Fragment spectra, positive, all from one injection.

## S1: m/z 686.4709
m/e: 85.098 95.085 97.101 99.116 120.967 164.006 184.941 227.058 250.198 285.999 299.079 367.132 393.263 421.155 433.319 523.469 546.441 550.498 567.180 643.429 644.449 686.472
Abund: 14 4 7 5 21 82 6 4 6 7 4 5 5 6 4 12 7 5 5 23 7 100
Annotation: Composition C35H70NNaO8P+; not identified further. RT 8.3 min.

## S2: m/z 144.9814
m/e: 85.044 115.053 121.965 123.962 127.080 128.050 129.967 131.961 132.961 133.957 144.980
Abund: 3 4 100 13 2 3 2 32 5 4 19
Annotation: Likely inorganic or metal-containing ion. Estimated probability 0.80. RT 9.9 min.

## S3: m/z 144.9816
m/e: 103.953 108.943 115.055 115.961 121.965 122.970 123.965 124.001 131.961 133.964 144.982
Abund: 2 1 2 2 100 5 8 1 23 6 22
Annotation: Likely inorganic or metal-containing ion. Estimated probability 0.80. RT 9.8 min.

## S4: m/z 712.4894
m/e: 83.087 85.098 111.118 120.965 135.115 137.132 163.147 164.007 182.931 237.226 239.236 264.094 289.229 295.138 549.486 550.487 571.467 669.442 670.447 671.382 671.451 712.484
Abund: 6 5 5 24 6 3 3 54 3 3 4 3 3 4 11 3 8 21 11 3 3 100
label: - - - - [C10H15+] [C10H17+] [C12H19+] [C2H8NNaO4P+] [C2O8P+] - [C16H31O+] - - - - - [C35H64NaO4+] [C35H67NaO8P+ loss of C2H5N] - - - [C37H72NNaO8P+ precursor]
Annotation: Ion C37H72NNaO8P+, likely [M+Na]+ of C37H72NO8P; structure open. Class: Glycerophospholipids. Estimated probability 0.87. RT 8.5 min.

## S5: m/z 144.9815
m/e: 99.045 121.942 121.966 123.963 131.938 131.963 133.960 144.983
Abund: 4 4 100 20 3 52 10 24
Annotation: Likely inorganic or metal-containing ion. Estimated probability 0.80. RT 9.3 min.

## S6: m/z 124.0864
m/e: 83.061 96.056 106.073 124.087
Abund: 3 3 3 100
label: [C4H7N2+ loss of C2H3N] [C4H6N3+ loss of C2H4] - [C6H10N3+ precursor]
Annotation: Composition C6H10N3+; not identified further. Estimated probability 0.99. RT 8.2 min.

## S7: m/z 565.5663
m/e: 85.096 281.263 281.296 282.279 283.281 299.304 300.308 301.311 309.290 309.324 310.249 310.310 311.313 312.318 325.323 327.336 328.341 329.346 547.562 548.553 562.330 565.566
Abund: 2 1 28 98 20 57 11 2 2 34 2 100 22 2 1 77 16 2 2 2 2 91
label: - - [C18H37N2+] [C18H36NO+] - [C18H39N2O+] - - - [C20H41N2+] - [C20H40NO+] - - - [C20H43N2O+] - - - - - [C36H73N2O2+ precursor]
Annotation: Likely N-[2-(hexadecanoylamino)ethyl]octadecanamide, CCCCCCCCCCCCCCCCCC(=O)NCCNC(=O)CCCCCCCCCCCCCCC or a close isomer (C36H72N2O2, [M+H]+). Class: Fatty Acyls. Estimated probability 0.72. RT 9.5 min.
Structure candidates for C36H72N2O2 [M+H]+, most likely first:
- N-[2-(hexadecanoylamino)ethyl]octadecanamide, CCCCCCCCCCCCCCCCCC(=O)NCCNC(=O)CCCCCCCCCCCCCCC 0.72
- something else 0.28

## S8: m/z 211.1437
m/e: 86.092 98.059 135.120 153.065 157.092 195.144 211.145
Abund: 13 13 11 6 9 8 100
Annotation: Ion formula probably C11H19N2O2+. RT 8.7 min.

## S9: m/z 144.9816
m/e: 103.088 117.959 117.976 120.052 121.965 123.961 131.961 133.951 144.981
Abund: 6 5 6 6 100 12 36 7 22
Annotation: Likely inorganic or metal-containing ion. Estimated probability 0.80. RT 9.3 min.

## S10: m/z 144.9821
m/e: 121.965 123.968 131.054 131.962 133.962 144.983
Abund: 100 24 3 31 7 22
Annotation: Likely inorganic or metal-containing ion. Estimated probability 0.80. RT 9.3 min.

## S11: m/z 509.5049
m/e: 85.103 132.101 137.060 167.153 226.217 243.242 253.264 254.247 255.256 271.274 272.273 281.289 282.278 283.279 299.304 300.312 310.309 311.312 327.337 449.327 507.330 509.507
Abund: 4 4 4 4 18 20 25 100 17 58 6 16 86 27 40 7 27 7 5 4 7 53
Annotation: Ranked ion formulas (unconfirmed): C32H65N2O2+ 0.36. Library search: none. RT 9.3 min.

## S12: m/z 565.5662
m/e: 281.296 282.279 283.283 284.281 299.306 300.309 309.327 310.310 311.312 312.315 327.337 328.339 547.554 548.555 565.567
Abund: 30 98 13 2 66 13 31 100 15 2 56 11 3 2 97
label: [C18H37N2+] [C18H36NO+] - - [C18H39N2O+] - [C20H41N2+] [C20H40NO+] - - [C20H43N2O+] - - - [C36H73N2O2+ precursor]
Annotation: Likely N-[2-(hexadecanoylamino)ethyl]octadecanamide, CCCCCCCCCCCCCCCCCC(=O)NCCNC(=O)CCCCCCCCCCCCCCC or a close isomer (C36H72N2O2, [M+H]+). Class: Fatty Acyls. Estimated probability 0.73. RT 9.6 min.
Structure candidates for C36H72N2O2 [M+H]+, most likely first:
- N-[2-(hexadecanoylamino)ethyl]octadecanamide, CCCCCCCCCCCCCCCCCC(=O)NCCNC(=O)CCCCCCCCCCCCCCC 0.73
- something else 0.27

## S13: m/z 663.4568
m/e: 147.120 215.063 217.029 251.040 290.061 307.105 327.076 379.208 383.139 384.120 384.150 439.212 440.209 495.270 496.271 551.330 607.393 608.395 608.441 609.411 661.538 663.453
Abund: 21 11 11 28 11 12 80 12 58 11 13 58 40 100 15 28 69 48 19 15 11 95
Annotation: Composition C42H64O4P+; not identified further. RT 9.6 min.

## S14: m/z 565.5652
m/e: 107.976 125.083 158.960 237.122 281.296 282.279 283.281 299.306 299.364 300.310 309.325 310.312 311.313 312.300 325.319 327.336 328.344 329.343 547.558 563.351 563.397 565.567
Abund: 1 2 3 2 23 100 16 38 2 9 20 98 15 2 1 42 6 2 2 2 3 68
label: - - - - [C18H37N2+] [C18H36NO+] - [C18H39N2O+] - - [C20H41N2+] [C20H40NO+] - - - [C20H43N2O+] - - - - - [C36H73N2O2+ precursor]
Annotation: Likely N-[2-(hexadecanoylamino)ethyl]octadecanamide, CCCCCCCCCCCCCCCCCC(=O)NCCNC(=O)CCCCCCCCCCCCCCC or a close isomer (C36H72N2O2, [M+H]+). Class: Fatty Acyls. Estimated probability 0.73. RT 9.5 min.
Structure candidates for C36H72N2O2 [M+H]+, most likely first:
- N-[2-(hexadecanoylamino)ethyl]octadecanamide, CCCCCCCCCCCCCCCCCC(=O)NCCNC(=O)CCCCCCCCCCCCCCC 0.73
- something else 0.27

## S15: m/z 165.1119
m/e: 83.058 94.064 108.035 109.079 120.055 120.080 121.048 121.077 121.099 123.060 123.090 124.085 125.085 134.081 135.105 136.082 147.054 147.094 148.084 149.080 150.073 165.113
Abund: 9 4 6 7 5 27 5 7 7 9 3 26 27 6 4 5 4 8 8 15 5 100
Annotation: Ion formula probably C8H13N4+. The call may need more than this one scan. RT 9.9 min.

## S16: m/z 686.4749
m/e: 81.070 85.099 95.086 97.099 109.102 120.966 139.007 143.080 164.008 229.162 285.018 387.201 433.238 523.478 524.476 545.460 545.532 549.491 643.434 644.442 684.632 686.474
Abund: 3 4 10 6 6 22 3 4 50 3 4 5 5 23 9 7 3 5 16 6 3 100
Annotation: Likely the lipid PE 30:0 (C35H70NO8P, [M+Na]+). RT 8.3 min.

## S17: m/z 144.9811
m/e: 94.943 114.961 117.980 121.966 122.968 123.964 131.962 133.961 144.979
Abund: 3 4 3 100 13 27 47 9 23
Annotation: Likely inorganic or metal-containing ion. Estimated probability 0.80. RT 9.8 min.

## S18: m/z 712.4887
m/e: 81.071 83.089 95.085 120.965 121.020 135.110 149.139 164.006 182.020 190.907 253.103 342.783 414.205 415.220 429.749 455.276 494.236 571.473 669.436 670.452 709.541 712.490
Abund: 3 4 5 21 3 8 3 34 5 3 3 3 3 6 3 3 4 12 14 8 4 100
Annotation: Composition C37H72NNaO8P+; not identified further. RT 8.5 min.

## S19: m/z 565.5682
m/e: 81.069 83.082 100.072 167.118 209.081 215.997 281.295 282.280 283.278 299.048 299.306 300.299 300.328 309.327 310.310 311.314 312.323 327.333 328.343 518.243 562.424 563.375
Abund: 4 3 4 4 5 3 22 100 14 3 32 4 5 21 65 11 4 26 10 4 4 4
label: - - - - - - [C18H37N2+] [C18H36NO+] - - [C18H39N2O+] - - [C20H41N2+] [C20H40NO+] - - - - - - -
Annotation: Likely N-[2-(hexadecanoylamino)ethyl]octadecanamide, CCCCCCCCCCCCCCCCCC(=O)NCCNC(=O)CCCCCCCCCCCCCCC or a close isomer (C36H72N2O2, [M+H]+). Estimated probability 0.71. RT 9.5 min.
Structure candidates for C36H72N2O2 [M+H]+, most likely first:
- N-[2-(hexadecanoylamino)ethyl]octadecanamide, CCCCCCCCCCCCCCCCCC(=O)NCCNC(=O)CCCCCCCCCCCCCCC 0.71
- something else 0.29

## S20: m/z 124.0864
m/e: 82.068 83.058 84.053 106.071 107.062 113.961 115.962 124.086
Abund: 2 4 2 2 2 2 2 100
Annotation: Composition C6H10N3+; not identified further. RT 8.6 min.

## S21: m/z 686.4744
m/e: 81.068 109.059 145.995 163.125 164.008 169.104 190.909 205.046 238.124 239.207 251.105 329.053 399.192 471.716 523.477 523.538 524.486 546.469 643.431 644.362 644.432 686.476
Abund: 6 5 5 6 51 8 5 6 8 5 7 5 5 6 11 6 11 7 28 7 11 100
label: - - - - [C2H8NNaO4P+] - - - - - - - [C18H33NaO6P+] - - - - - [C33H65NaO8P+ loss of C2H5N] - - [C35H70NNaO8P+ precursor]
Annotation: Likely the lipid PE 30:0 (C35H70NO8P, [M+Na]+). Estimated probability 0.81. RT 8.3 min.

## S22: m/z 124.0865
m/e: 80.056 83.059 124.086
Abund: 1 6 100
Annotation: Ion formula probably C6H10N3+. This scan alone may not settle the call. RT 8.8 min.

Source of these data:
Organism listed for the study: Homo sapiens
MS platform: maXis
Preparation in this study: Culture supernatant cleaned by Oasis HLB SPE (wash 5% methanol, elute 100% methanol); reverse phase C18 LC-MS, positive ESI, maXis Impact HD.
Medium: brain heart infusion broth
Method: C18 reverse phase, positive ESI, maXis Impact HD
Extract: SPE, 100% methanol elution
Material: culture supernatant
Strain: Escherichia coli MS 85-1
Setting: aerobic
Dataset: HMP cultures full set
